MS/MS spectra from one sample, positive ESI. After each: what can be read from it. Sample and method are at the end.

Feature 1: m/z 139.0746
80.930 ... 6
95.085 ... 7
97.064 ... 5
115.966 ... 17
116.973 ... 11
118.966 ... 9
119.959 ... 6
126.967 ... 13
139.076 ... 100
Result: Composition C8H11O2+; not identified further. This scan alone may not settle the call. RT = 8.6 min

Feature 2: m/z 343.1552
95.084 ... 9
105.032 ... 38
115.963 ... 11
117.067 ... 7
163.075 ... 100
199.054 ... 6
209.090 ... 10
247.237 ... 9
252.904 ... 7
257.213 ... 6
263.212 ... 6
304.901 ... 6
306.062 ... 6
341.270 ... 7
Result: Likely Di(propylene glycol) dibenzoate, CC(COCC(C)OC(=O)c1ccccc1)OC(=O)c1ccccc1 or a close isomer (C20H22O5, [M+H]+). Class: Benzene and substituted derivatives. Confidence 0.75. RT = 8.7 min.
Peak formulas, by exact mass: 163.075 C10H11O2+ | 95.084 C7H11+
Structure candidates for C20H22O5 [M+H]+, most likely first: Di(propylene glycol) dibenzoate, CC(COCC(C)OC(=O)c1ccccc1)OC(=O)c1ccccc1, p=43% | 2-(2-benzoyloxypropoxy)propyl benzoate, CC(COC(=O)c1ccccc1)OCC(C)OC(=O)c1ccccc1, p=9% | 3-(3-benzoyloxypropoxy)propyl benzoate, O=C(OCCCOCCCOC(=O)c1ccccc1)c1ccccc1, p=7% | other, p=41%

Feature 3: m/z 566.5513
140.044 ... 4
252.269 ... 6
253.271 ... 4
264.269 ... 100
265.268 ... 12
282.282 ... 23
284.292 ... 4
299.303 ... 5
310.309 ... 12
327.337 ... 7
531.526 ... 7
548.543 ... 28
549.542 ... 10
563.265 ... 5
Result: Ion C36H72NO3+, likely [M+H]+ of C36H71NO3; structure open. This scan alone may not settle the call. Confidence 0.93. RT = 9.1 min.
Peak formulas, by exact mass: 548.543 C36H70NO2+ | 310.309 C20H40NO+ | 264.269 C18H34N+ | 252.269 C17H34N+

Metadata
Mass spectrometer: maXis
Study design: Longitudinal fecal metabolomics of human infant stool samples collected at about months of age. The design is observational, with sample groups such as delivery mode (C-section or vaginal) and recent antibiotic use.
This injection: run type: blank
Study: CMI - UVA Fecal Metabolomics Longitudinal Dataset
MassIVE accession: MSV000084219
